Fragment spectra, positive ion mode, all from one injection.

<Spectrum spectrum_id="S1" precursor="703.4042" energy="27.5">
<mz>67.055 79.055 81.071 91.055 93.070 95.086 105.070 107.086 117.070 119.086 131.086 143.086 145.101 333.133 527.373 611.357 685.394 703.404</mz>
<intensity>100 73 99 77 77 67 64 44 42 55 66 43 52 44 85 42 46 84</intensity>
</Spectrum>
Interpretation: Precursor loses H2O to 685.394, C6H8O6 to 527.373. Small ions: 145.101 C11H13+, 143.086 C11H11+, 131.086 C10H11+, 119.086 C9H11+, 117.070 C9H9+, 107.086 C8H11+, 105.070 C8H9+, 95.086 C7H11+, 93.070 C7H9+, 91.055 C7H7+. Commonly read as 91.055 (benzyl or tropylium), though other structures fit.

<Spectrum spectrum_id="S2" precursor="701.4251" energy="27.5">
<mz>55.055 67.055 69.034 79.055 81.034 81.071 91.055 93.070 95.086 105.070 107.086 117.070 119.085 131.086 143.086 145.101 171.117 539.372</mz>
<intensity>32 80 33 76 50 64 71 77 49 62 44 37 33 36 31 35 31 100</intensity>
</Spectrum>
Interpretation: Ion formula probably C40H61O10+. (p = 0.80).
Peak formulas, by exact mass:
539.372 C34H51O5+
171.117 C13H15+
145.101 C11H13+
143.086 C11H11+
131.086 C10H11+
119.085 C9H11+
117.070 C9H9+
107.086 C8H11+
105.070 C8H9+
95.086 C7H11+
93.070 C7H9+
91.055 C7H7+
81.071 C6H9+
81.034 C5H5O+
79.055 C6H7+
69.034 C4H5O+
67.055 C5H7+
55.055 C4H7+

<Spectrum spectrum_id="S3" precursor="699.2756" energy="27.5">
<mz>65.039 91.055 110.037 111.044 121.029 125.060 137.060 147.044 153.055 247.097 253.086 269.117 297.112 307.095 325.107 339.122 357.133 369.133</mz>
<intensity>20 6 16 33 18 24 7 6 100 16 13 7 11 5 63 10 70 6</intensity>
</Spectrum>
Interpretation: Small ions: 153.055 C8H9O3+, 125.060 C7H9O2+, 111.044 C6H7O2+.

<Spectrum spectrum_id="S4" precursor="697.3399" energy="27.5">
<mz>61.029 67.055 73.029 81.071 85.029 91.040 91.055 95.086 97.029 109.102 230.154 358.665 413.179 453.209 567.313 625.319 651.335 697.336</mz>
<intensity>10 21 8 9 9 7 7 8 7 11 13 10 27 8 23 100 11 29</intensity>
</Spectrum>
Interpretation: Tentative formulas, best first: C42H50ClN2O5+, score 0.14. Precursor loses CH2O2 to 651.335. Small ions: 109.102 C8H13+, 97.029 C5H5O2+, 95.086 C7H11+, 91.055 C7H7+, 91.040 C3H7O3+, 85.029 C4H5O2+.

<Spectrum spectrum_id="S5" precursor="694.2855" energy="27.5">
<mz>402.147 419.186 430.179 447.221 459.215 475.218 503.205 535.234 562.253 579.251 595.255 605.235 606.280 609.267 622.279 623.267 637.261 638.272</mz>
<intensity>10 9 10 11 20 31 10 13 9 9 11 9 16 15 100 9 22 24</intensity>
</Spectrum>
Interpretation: Unknown.

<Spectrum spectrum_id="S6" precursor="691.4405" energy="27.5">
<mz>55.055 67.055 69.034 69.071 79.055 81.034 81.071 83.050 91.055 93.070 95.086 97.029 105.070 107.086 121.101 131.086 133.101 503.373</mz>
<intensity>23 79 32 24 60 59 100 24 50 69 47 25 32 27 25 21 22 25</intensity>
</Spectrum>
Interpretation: Ion formula probably C39H63O10+. (p = 0.56).
Peak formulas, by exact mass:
503.373 C31H51O5+
133.101 C10H13+
131.086 C10H11+
121.101 C9H13+
107.086 C8H11+
105.070 C8H9+
97.029 C5H5O2+
95.086 C7H11+
93.070 C7H9+
91.055 C7H7+
83.050 C5H7O+
81.071 C6H9+
81.034 C5H5O+
79.055 C6H7+
69.071 C5H9+
69.034 C4H5O+
67.055 C5H7+
55.055 C4H7+

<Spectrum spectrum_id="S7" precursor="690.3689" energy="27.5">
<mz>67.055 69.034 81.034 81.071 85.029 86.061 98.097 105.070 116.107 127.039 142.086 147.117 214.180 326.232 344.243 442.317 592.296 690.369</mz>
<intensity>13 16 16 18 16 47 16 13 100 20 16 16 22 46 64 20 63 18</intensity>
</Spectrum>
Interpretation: Ion formula probably C33H56NO14+. (p = 0.63).
Peak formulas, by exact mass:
690.369 precursor
592.296 C27H46NO13+
442.317 C24H44NO6+
344.243 C18H34NO5+
326.232 C18H32NO4+
214.180 C12H24NO2+
147.117 C11H15+
142.086 C7H12NO2+
127.039 C6H7O3+
116.107 C6H14NO+
105.070 C8H9+
98.097 C6H12N+
86.061 C4H8NO+
85.029 C4H5O2+
81.071 C6H9+
81.034 C5H5O+
69.034 C4H5O+
67.055 C5H7+

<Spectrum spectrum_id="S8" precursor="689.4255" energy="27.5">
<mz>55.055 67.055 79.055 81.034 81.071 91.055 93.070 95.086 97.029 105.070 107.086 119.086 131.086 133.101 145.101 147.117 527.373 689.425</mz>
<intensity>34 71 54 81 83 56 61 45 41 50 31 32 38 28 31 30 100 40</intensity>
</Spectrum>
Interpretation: Precursor loses C6H10O5 to 527.373. Small ions: 147.117 C11H15+, 145.101 C11H13+, 133.101 C10H13+, 131.086 C10H11+, 119.086 C9H11+, 107.086 C8H11+, 105.070 C8H9+, 97.029 C5H5O2+, 95.086 C7H11+, 93.070 C7H9+, 91.055 C7H7+. Commonly read as 91.055 (benzyl or tropylium), though other structures fit.

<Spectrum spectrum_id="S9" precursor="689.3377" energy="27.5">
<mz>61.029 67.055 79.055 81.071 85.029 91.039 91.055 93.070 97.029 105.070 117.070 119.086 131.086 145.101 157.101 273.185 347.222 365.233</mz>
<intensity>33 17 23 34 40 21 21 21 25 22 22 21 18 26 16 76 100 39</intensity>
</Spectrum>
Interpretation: Ion formula probably C33H53O15+. (p = 0.85).
Peak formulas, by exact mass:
365.233 C21H33O5+
347.222 C21H31O4+
273.185 C18H25O2+
157.101 C12H13+
145.101 C11H13+
131.086 C10H11+
119.086 C9H11+
117.070 C9H9+
105.070 C8H9+
97.029 C5H5O2+
93.070 C7H9+
91.055 C7H7+
91.039 C3H7O3+
85.029 C4H5O2+
81.071 C6H9+
79.055 C6H7+
67.055 C5H7+
61.029 C2H5O2+

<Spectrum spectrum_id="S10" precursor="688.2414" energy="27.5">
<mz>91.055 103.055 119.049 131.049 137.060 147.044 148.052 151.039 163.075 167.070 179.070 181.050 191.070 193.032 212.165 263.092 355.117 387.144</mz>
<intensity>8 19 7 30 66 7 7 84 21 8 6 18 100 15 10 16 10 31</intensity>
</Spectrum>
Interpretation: Ion formula probably C34H42NO12S+. (p = 0.53).
Peak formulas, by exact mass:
387.144 C21H23O7+
355.117 C20H19O6+
263.092 C14H15O5+
212.165 C12H22NO2+
193.032 C10H9O2S+
191.070 C11H11O3+
181.050 C9H9O4+
179.070 C10H11O3+
167.070 C9H11O3+
163.075 C10H11O2+
151.039 C8H7O3+
147.044 C9H7O2+
137.060 C8H9O2+
131.049 C9H7O+
119.049 C8H7O+
103.055 C8H7+
91.055 C7H7+

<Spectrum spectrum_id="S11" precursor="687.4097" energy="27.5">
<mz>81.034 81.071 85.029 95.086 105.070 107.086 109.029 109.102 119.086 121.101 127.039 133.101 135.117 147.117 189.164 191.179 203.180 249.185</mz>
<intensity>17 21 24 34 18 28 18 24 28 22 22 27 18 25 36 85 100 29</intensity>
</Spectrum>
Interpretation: Ion formula probably C39H59O10+. (p = 0.77).
Peak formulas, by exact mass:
249.185 C16H25O2+
203.180 C15H23+
191.179 C14H23+
189.164 C14H21+
147.117 C11H15+
135.117 C10H15+
133.101 C10H13+
127.039 C6H7O3+
121.101 C9H13+
119.086 C9H11+
109.102 C8H13+
109.029 C6H5O2+
107.086 C8H11+
105.070 C8H9+
95.086 C7H11+
85.029 C4H5O2+
81.071 C6H9+
81.034 C5H5O+

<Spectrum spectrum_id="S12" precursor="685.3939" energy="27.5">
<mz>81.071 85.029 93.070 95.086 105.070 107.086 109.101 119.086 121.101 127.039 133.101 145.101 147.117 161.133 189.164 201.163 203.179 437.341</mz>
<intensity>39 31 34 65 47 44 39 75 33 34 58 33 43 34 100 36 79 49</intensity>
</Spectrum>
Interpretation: Small ions: 161.133 C12H17+, 147.117 C11H15+, 145.101 C11H13+, 133.101 C10H13+, 127.039 C6H7O3+, 121.101 C9H13+, 119.086 C9H11+, 109.101 C8H13+, 107.086 C8H11+, 105.070 C8H9+, 95.086 C7H11+, 93.070 C7H9+.

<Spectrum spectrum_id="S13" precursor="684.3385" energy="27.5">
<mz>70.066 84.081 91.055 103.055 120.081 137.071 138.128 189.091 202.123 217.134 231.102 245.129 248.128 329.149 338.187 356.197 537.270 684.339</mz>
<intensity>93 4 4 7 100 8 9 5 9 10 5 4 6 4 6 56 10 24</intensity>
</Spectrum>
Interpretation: C38H46N5O7+; most likely C38H45N5O7 as [M+H]+. No structure assigned. (p = 0.84).
Peak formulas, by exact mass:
684.339 precursor
537.270 C29H37N4O6+
356.197 C20H26N3O3+
338.187 C20H24N3O2+
248.128 C14H18NO3+
245.129 C14H17N2O2+
231.102 C14H15O3+
217.134 C13H17N2O+
202.123 C13H16NO+
189.091 C12H13O2+
138.128 C9H16N+
137.071 C7H9N2O+
120.081 C8H10N+
103.055 C8H7+
70.066 C4H8N+

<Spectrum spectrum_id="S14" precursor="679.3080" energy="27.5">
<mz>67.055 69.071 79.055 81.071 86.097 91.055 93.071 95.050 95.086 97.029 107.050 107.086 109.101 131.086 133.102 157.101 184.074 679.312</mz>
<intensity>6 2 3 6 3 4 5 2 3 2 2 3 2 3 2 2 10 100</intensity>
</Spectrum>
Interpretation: Small ions: 157.101 C12H13+, 133.102 C10H13+, 131.086 C10H11+, 109.101 C8H13+, 107.086 C8H11+, 107.050 C7H7O+, 97.029 C5H5O2+, 95.086 C7H11+, 91.055 C7H7+, 86.097 C5H12N+. Commonly read as 91.055 (benzyl or tropylium), though other structures fit.

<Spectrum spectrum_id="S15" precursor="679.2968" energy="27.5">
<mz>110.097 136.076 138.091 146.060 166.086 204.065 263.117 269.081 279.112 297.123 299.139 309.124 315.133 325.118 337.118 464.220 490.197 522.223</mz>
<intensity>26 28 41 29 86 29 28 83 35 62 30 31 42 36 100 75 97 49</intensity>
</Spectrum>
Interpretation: Tentatively Hv-NCC-1, COC(=O)C1C(=O)c2c([nH]c(Cc3[nH]c(C=O)c(C)c3CCO)c2C)C1c1[nH]c(CC2NC(=O)C(C(O)CO)=C2C)c(C)c1CCC(=O)O (C35H42N4O10, [M+H]+). (p = 0.57).
Possible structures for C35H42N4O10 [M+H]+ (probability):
Hv-NCC-1, COC(=O)C1C(=O)c2c([nH]c(Cc3[nH]c(C=O)c(C)c3CCO)c2C)C1c1[nH]c(CC2NC(=O)C(C(O)CO)=C2C)c(C)c1CCC(=O)O, p=0.57
something else, p=0.43
Peak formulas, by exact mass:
522.223 C28H32N3O7+
490.197 C27H28N3O6+
337.118 C19H17N2O4+
325.118 C18H17N2O4+
315.133 C17H19N2O4+
309.124 C18H17N2O3+
299.139 C17H19N2O3+
297.123 C17H17N2O3+
279.112 C17H15N2O2+
269.081 C16H13O4+
263.117 C17H15N2O+
204.065 C11H10NO3+
166.086 C9H12NO2+
146.060 C9H8NO+
138.091 C8H12NO+
136.076 C8H10NO+
110.097 C7H12N+

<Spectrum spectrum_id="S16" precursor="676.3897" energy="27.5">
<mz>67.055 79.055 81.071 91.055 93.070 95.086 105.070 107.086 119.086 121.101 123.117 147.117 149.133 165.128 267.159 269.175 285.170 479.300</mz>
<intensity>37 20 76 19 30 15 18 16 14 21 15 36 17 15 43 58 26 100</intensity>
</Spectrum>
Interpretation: C33H58NO13+; most likely C33H54O13 as [M+NH4]+. No structure assigned. (p = 0.80).
Peak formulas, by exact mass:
479.300 C27H43O7+
285.170 C15H25O5+
269.175 C15H25O4+
267.159 C15H23O4+
165.128 C11H17O+
149.133 C11H17+
147.117 C11H15+
123.117 C9H15+
121.101 C9H13+
119.086 C9H11+
107.086 C8H11+
105.070 C8H9+
95.086 C7H11+
93.070 C7H9+
91.055 C7H7+
81.071 C6H9+
79.055 C6H7+
67.055 C5H7+

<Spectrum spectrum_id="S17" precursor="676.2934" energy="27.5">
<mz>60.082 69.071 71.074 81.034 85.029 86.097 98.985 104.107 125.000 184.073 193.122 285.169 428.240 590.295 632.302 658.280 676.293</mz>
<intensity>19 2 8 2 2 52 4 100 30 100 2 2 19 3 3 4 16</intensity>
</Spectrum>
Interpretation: Small ions: 104.107 C5H14NO+, 86.097 C5H12N+. Commonly read as 104.107 (choline), though other structures fit.

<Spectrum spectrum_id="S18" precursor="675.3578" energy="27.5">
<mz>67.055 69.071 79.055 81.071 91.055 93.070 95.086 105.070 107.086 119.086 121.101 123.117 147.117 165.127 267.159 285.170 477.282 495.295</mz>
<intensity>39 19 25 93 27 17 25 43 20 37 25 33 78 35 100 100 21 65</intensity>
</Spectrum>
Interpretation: Precursor loses C6H12O6 to 495.295. Small ions: 165.127 C11H17O+, 147.117 C11H15+, 123.117 C9H15+, 121.101 C9H13+, 119.086 C9H11+, 107.086 C8H11+, 105.070 C8H9+, 95.086 C7H11+, 93.070 C7H9+, 91.055 C7H7+, 79.055 C6H7+. Commonly read as 91.055 (benzyl or tropylium), though other structures fit.

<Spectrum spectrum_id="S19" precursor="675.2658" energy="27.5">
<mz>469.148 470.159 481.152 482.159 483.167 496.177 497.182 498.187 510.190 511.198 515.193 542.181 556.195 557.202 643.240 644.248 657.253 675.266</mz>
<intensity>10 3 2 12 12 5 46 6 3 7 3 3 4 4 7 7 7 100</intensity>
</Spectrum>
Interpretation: Tentative formulas, best first: C35H39N4O10+, score 0.39. Precursor loses CH4O to 643.240.

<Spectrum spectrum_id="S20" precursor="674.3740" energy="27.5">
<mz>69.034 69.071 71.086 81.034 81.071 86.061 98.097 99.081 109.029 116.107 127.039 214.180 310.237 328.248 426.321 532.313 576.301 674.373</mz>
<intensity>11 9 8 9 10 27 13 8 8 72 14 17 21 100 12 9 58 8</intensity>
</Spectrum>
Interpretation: Tentative formulas, best first: C33H56NO13+, score 0.62. Under C33H56NO13+: fragments: 576.301 C27H46NO12+, 532.313 C26H46NO10+, 426.321 C24H44NO5+, 328.248 C18H34NO4+, 310.237 C18H32NO3+, 214.180 C12H24NO2+, 127.039 C6H7O3+, 109.029 C6H5O2+, 99.081 C6H11O+, 81.071 C6H9+, 81.034 C5H5O+, 71.086 C5H11+, 69.071 C5H9+, 69.034 C4H5O+.

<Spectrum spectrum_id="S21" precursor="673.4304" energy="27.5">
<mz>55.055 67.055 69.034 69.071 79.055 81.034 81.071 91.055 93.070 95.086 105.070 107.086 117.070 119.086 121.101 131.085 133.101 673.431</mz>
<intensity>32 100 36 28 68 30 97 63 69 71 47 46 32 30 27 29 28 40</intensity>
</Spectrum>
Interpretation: Small ions: 133.101 C10H13+, 131.085 C10H11+, 121.101 C9H13+, 119.086 C9H11+, 117.070 C9H9+, 107.086 C8H11+, 105.070 C8H9+, 95.086 C7H11+, 93.070 C7H9+, 91.055 C7H7+. Commonly read as 91.055 (benzyl or tropylium), though other structures fit.

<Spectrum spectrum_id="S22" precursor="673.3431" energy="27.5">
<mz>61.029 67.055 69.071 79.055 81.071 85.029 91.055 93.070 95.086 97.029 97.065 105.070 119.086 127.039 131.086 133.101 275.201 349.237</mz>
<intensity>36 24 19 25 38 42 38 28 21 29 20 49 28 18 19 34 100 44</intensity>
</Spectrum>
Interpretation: Ion formula probably C33H53O14+. (p = 0.81).
Peak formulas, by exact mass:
349.237 C21H33O4+
275.201 C18H27O2+
133.101 C10H13+
131.086 C10H11+
127.039 C6H7O3+
119.086 C9H11+
105.070 C8H9+
97.065 C6H9O+
97.029 C5H5O2+
95.086 C7H11+
93.070 C7H9+
91.055 C7H7+
85.029 C4H5O2+
81.071 C6H9+
79.055 C6H7+
69.071 C5H9+
67.055 C5H7+
61.029 C2H5O2+

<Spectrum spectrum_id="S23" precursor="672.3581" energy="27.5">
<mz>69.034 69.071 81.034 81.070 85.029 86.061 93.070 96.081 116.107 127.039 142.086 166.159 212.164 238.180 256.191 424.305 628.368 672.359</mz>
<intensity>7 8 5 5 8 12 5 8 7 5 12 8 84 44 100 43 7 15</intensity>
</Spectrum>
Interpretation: Tentative formulas, best first: C33H54NO13+, score 0.66. Under C33H54NO13+: fragments: 628.368 C32H54NO11+, 424.305 C24H42NO5+, 256.191 C14H26NO3+, 238.180 C14H24NO2+, 212.164 C12H22NO2+, 166.159 C11H20N+, 127.039 C6H7O3+, 93.070 C7H9+, 85.029 C4H5O2+, 81.070 C6H9+, 81.034 C5H5O+, 69.071 C5H9+, 69.034 C4H5O+.

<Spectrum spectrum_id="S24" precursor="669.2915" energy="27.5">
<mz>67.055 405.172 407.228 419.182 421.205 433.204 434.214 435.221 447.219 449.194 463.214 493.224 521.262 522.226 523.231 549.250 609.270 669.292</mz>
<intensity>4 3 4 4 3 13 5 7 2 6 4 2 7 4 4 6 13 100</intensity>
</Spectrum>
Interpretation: Ion formula probably C37H41N4O8+. (p = 0.70).
Peak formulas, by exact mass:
669.292 precursor
609.270 C35H37N4O6+
449.194 C25H27N3O5+•
447.219 C29H27N4O+
433.204 C30H27NO2+•
421.205 C29H27NO2+•
419.182 C21H27N2O7+
407.228 C20H31N4O5+
405.172 C26H21N4O+
67.055 C5H7+

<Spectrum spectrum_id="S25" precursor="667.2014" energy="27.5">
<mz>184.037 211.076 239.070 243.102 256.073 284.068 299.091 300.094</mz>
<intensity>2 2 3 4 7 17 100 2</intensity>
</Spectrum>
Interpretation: Ion formula probably C34H35O14+. (p = 0.51).
Peak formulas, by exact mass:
299.091 C17H15O5+
284.068 C16H12O5+•

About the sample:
Organism listed for the study: Sesbania cannabina
MS platform: Q Exactive
Title: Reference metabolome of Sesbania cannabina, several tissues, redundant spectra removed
